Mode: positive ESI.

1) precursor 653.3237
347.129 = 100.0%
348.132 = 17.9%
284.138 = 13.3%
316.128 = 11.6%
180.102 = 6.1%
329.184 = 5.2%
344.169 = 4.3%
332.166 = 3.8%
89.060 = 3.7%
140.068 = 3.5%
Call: Ion formula probably C39H45N2O7+. RT = 3.5 min.
Assigned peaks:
347.129 = C22H19O4+
344.169 = C16H26NO7+
316.128 = C13H20N2O7+•
284.138 = C13H20N2O5+•
180.102 = C10H14NO2+

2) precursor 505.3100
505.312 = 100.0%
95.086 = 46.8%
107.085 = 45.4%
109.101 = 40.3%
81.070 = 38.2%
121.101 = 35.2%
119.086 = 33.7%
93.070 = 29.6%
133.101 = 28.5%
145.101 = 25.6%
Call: Ion formula probably C27H46NaO7+. This scan alone may not settle the call. RT = 3.8 min.
Assigned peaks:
505.312 = C27H46NaO7+ (precursor)
145.101 = C11H13+
133.101 = C10H13+
119.086 = C9H11+
109.101 = C8H13+
107.085 = C8H11+
95.086 = C7H11+
93.070 = C7H9+
81.070 = C6H9+

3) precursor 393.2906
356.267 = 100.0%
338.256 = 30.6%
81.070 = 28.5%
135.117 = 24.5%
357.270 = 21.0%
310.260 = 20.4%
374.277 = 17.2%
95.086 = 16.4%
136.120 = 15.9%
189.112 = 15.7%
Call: Fragments with one fitting formula: 135.117 C10H15+, 95.086 C7H11+, 81.070 C6H9+. RT = 3.8 min

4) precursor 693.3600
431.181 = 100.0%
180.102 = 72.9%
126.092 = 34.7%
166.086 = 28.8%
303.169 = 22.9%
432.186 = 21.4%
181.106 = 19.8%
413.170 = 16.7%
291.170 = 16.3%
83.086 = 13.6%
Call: Fragments with one fitting formula: 83.086 C6H11+. RT = 3.4 min

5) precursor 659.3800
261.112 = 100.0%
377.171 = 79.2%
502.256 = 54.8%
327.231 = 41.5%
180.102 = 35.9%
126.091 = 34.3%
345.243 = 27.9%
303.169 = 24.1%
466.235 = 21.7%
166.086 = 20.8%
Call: Not annotated. RT = 3.6 min

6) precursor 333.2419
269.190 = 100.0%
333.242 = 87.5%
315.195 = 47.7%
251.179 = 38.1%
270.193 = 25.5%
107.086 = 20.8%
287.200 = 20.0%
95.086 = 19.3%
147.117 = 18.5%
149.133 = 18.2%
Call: Likely formula C21H32O3 ([M+H]+, ion C21H33O3+). Class: Steroids and steroid derivatives. RT = 3.8 min.
Structure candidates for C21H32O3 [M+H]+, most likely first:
14% Alfaxalone, CC(=O)C1CCC2C3CCC4CC(O)CCC4(C)C3C(=O)CC12C
10% 5beta-dihydrodeoxycorticosterone, CC12CCC(=O)CC1CCC1C2CCC2(C)C(C(=O)CO)CCC12
7% CC(O)C1CCC2C3C(=O)C=C4CC(O)CCC4(C)C3CCC12C
5% oxymetholone, CC12CC(=CO)C(=O)CC1CCC1C2CCC2(C)C1CCC2(C)O
64% not listed
Assigned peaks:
333.242 = C21H33O3+ (precursor)
287.200 = C19H27O2+ (C2H6O lost)
269.190 = C19H25O+ (C2H8O2 lost)
251.179 = C19H23+ (C2H10O3 lost)
149.133 = C11H17+
147.117 = C11H15+
107.086 = C8H11+
95.086 = C7H11+

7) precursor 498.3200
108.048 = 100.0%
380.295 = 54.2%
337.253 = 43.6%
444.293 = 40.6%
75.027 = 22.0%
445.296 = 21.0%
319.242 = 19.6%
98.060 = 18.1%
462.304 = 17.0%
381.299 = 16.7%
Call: Tentatively CC(CCC(=O)NCCS(C)=O)C1CCC2C3C(O)CC4CC(O)CCC4(C)C3CC(O)C12C (C27H47NO5S, [M+H]+). RT = 3.7 min.
Structure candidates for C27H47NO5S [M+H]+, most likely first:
56% CC(CCC(=O)NCCS(C)=O)C1CCC2C3C(O)CC4CC(O)CCC4(C)C3CC(O)C12C
44% not listed
Assigned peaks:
462.304 = C27H44NO3S+ (2 H2O lost)
445.296 = C24H45O5S+ (C3H3N lost)
444.293 = C27H42NO2S+ (3 H2O lost)
380.295 = C26H38NO+
337.253 = C24H33O+
319.242 = C24H31+
108.048 = C3H10NOS+
98.060 = C5H8NO+
75.027 = C3H7S+

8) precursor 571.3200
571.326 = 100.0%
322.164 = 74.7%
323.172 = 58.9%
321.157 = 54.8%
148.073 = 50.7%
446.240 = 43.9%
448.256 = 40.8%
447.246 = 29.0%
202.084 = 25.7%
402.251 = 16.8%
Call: Ion formula probably C32H44N4NaO4+. RT = 3.7 min.
Assigned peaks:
571.326 = C32H44N4NaO4+ (precursor)
448.256 = C25H35N3NaO3+
447.246 = C31H31N2O+
446.240 = C25H33N3NaO3+
202.084 = C10H13NNaO2+
148.073 = C7H11NNaO+

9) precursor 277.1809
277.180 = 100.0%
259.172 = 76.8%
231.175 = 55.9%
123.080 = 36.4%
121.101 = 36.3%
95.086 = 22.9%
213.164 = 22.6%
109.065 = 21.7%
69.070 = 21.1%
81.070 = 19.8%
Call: Composition C17H25O3+; not identified further. RT = 4.1 min.
Structure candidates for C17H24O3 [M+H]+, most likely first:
10% 13-Keto-8(14)-Podocarpen-18-oic acid, CC1(C(=O)O)CCCC2(C)C3CCC(=O)C=C3CCC12
90% not listed
Assigned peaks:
277.180 = C17H25O3+ (precursor)
231.175 = C16H23O+ (CH2O2 lost)
213.164 = C16H21+ (CH2O2 + H2O lost)
123.080 = C8H11O+
109.065 = C7H9O+
95.086 = C7H11+
81.070 = C6H9+
69.070 = C5H9+

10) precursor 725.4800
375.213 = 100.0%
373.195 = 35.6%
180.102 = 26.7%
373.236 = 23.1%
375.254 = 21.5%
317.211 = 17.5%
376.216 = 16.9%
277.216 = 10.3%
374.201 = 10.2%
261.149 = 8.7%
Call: No annotation. RT = 3.9 min

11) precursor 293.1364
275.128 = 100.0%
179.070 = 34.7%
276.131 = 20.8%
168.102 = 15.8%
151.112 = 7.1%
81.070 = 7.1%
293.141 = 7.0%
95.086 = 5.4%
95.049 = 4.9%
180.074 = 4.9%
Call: Ion formula probably C16H21O5+. RT = 3.8 min.
Assigned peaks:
293.141 = C16H21O5+ (precursor)
275.128 = C16H19O4+ (H2O lost)
179.070 = C10H11O3+
151.112 = C10H15O+
95.086 = C7H11+
95.049 = C6H7O+
81.070 = C6H9+

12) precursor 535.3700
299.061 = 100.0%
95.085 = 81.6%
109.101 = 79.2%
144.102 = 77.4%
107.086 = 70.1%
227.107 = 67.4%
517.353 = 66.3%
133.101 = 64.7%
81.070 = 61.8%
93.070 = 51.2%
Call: Fragments with one fitting formula: 133.101 C10H13+, 109.101 C8H13+, 107.086 C8H11+, 95.085 C7H11+, 93.070 C7H9+, 81.070 C6H9+. RT = 4.1 min

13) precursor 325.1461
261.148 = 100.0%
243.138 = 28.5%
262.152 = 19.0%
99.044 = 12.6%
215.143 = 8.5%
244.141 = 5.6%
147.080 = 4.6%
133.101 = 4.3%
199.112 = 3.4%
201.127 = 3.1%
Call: Ranked ion formulas (unconfirmed): C17H25O4S+ (84% of fragment height). RT = 3.5 min

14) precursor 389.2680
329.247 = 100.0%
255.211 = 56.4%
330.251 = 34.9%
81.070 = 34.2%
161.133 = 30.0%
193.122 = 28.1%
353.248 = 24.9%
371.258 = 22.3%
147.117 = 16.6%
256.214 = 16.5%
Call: Tentatively CC(=O)OC1CCC2(C)C(=CCC3C2CCC2(C)C(C(C)C(=O)O)CCC32)C1 (C24H36O4, [M+H]+). RT = 4.0 min.
Structure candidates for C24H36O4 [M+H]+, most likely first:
51% CC(=O)OC1CCC2(C)C(=CCC3C2CCC2(C)C(C(C)C(=O)O)CCC32)C1
49% not listed
Assigned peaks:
371.258 = C24H35O3+ (H2O lost)
353.248 = C24H33O2+ (2 H2O lost)
329.247 = C22H33O2+ (C2H4O2 lost)
255.211 = C19H27+
193.122 = C12H17O2+
161.133 = C12H17+
147.117 = C11H15+
81.070 = C6H9+

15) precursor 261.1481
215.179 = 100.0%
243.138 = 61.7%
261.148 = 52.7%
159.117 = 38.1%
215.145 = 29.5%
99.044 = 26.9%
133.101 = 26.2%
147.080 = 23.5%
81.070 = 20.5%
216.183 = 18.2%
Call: Composition C16H21O3+; not identified further. RT = 3.5 min.
Assigned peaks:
261.148 = C16H21O3+ (precursor)
243.138 = C16H19O2+ (H2O lost)
215.145 = C15H19O+ (CH2O2 lost)
159.117 = C12H15+
147.080 = C10H11O+
133.101 = C10H13+
99.044 = C5H7O2+
81.070 = C6H9+

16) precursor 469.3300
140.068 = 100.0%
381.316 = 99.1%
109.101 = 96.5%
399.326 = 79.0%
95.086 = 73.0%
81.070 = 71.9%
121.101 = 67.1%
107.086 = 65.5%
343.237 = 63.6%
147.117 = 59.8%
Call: Ion formula probably C30H45O4+. RT = 4.2 min.
Assigned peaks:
399.326 = C27H43O2+ (C3H2O2 lost)
381.316 = C27H41O+ (C3H4O3 lost)
147.117 = C11H15+
109.101 = C8H13+
107.086 = C8H11+
95.086 = C7H11+
81.070 = C6H9+

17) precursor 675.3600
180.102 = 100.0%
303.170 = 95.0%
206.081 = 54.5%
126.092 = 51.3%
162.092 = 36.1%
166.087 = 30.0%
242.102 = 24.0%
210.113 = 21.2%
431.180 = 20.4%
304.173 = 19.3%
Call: No annotation. RT = 3.7 min

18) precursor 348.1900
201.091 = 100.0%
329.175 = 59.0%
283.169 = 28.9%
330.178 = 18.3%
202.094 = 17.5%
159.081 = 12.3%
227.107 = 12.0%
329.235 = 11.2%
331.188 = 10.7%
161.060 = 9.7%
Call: Reads as calcium adduct ion (CaC15H34NO3S+). RT = 3.4 min

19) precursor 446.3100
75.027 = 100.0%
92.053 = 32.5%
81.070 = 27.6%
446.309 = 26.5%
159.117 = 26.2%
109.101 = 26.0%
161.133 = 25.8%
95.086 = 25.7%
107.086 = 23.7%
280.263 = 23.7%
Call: Ion formula probably C27H44NO2S+. Another ion of the same compound would help confirm this. RT = 4.1 min.
Assigned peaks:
446.309 = C27H44NO2S+ (precursor)
280.263 = C18H34NO+
161.133 = C12H17+
159.117 = C12H15+
109.101 = C8H13+
107.086 = C8H11+
95.086 = C7H11+
92.053 = C3H10NS+
81.070 = C6H9+
75.027 = C3H7S+

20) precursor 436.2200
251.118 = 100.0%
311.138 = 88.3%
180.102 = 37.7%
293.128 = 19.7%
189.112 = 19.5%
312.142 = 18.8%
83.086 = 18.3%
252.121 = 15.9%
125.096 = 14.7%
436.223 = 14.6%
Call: Fragments with one fitting formula: 83.086 C6H11+. RT = 3.7 min

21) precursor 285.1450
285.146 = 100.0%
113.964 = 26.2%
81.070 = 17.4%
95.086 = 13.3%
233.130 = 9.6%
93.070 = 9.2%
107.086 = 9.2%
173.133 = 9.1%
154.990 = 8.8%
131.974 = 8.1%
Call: Likely formula C16H22O3 ([M+Na]+, ion C16H22NaO3+). Another ion of the same compound would help confirm this. RT = 4.3 min.
Assigned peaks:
285.146 = C16H22NaO3+ (precursor)
173.133 = C13H17+
107.086 = C8H11+
95.086 = C7H11+
93.070 = C7H9+
81.070 = C6H9+

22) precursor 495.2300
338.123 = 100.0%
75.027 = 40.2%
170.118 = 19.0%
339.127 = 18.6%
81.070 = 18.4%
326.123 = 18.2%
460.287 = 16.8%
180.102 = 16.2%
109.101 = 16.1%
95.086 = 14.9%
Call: Fragments with one fitting formula: 109.101 C8H13+, 95.086 C7H11+, 81.070 C6H9+. RT = 3.6 min

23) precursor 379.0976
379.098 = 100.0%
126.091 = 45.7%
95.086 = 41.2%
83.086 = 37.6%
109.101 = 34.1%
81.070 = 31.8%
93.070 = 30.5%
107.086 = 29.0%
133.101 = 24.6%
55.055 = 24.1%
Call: Likely formula C17H24O5S ([M+K]+, ion C17H24KO5S+). Another ion of the same compound would help confirm this. RT = 3.8 min.
Assigned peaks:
379.098 = C17H24KO5S+ (precursor)
133.101 = C10H13+
109.101 = C8H13+
107.086 = C8H11+
95.086 = C7H11+
93.070 = C7H9+
83.086 = C6H11+
81.070 = C6H9+
55.055 = C4H7+

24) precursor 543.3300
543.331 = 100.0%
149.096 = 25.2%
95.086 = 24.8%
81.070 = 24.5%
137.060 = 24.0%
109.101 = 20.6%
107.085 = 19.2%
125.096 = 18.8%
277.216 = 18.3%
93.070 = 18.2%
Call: Likely formula C30H48O7 ([M+Na]+, ion C30H48NaO7+). RT = 4.3 min.
Assigned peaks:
543.331 = C30H48NaO7+ (precursor)
277.216 = C18H29O2+
149.096 = C10H13O+
137.060 = C8H9O2+
125.096 = C8H13O+
109.101 = C8H13+
107.085 = C8H11+
95.086 = C7H11+
93.070 = C7H9+
81.070 = C6H9+

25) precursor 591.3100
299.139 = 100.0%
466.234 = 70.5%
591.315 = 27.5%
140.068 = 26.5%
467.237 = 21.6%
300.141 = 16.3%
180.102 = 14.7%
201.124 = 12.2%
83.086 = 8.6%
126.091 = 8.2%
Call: Fragments with one fitting formula: 83.086 C6H11+. RT = 3.7 min

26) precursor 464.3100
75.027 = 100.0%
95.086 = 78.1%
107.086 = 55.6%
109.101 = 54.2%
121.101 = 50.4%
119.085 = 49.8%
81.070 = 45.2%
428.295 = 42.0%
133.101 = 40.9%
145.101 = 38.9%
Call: Fragments with one fitting formula: 145.101 C11H13+, 133.101 C10H13+, 119.085 C9H11+, 109.101 C8H13+, 107.086 C8H11+, 95.086 C7H11+, 81.070 C6H9+. RT = 3.6 min

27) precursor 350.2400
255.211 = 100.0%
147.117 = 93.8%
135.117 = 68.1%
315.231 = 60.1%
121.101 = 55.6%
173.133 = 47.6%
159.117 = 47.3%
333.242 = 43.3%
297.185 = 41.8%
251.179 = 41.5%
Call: Fragments with one fitting formula: 147.117 C11H15+, 135.117 C10H15+. RT = 3.9 min

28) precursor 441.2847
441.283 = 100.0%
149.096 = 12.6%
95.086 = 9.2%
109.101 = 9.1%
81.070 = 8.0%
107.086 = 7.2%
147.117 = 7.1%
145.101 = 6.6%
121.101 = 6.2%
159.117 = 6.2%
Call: Ion formula probably C24H41O7+. Another ion of the same compound would help confirm this. RT = 4.3 min.
Assigned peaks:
441.283 = C24H41O7+ (precursor)
159.117 = C12H15+
149.096 = C10H13O+
147.117 = C11H15+
145.101 = C11H13+
109.101 = C8H13+
107.086 = C8H11+
95.086 = C7H11+
81.070 = C6H9+

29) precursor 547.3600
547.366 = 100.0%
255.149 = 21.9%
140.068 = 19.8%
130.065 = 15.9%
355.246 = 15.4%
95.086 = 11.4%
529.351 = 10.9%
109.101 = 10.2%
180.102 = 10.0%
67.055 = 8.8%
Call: Mass differences fit H2O to 529.351. Fragments with one fitting formula: 130.065 C9H8N+, 109.101 C8H13+, 95.086 C7H11+, 67.055 C5H7+. Often a marker: 130.065 (indole methylene); isomers are possible. RT = 4.1 min

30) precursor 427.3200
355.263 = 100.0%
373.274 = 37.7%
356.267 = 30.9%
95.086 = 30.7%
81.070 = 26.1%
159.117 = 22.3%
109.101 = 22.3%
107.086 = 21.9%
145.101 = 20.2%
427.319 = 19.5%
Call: Fragments with one fitting formula: 159.117 C12H15+, 145.101 C11H13+, 109.101 C8H13+, 107.086 C8H11+, 95.086 C7H11+, 81.070 C6H9+. RT = 4.3 min

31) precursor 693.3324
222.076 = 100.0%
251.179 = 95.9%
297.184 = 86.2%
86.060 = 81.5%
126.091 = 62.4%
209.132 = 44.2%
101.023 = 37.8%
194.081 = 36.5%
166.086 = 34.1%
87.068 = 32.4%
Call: Fragments with one fitting formula: 101.023 C4H5O3+, 86.060 C4H8NO+. RT = 3.5 min

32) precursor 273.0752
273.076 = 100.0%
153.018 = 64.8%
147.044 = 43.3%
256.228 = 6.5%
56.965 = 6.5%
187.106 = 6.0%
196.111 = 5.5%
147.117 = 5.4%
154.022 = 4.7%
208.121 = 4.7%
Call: Likely formula C15H12O5 ([M+H]+, ion C15H13O5+). RT = 3.5 min.
Structure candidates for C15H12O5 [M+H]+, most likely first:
36% naringenin, O=C1CC(c2ccc(O)cc2)Oc2cc(O)cc(O)c21
16% Naringenin chalcone, O=C(C=Cc1ccc(O)cc1)c1c(O)cc(O)cc1O
48% not listed
Assigned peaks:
273.076 = C15H13O5+ (precursor)
153.018 = C7H5O4+
147.044 = C9H7O2+

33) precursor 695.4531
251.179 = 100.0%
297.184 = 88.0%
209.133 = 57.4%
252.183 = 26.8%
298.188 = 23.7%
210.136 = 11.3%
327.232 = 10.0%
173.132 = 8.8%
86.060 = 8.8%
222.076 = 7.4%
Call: Fragments with one fitting formula: 173.132 C13H17+, 86.060 C4H8NO+. RT = 3.5 min

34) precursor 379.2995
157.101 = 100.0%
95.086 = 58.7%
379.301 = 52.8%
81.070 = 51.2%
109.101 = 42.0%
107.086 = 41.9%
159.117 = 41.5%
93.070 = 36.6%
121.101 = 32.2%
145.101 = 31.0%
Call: Composition C27H39O+; not identified further. This scan alone may not settle the call. RT = 3.4 min.
Assigned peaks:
379.301 = C27H39O+ (precursor)
159.117 = C12H15+
157.101 = C12H13+
145.101 = C11H13+
109.101 = C8H13+
107.086 = C8H11+
95.086 = C7H11+
93.070 = C7H9+
81.070 = C6H9+

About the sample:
Species: Rattus norvegicus
Mass spectrometer: Q Exactive
Material: feces
Study: ONR RatStudy
Tags: Sleep Deprivation
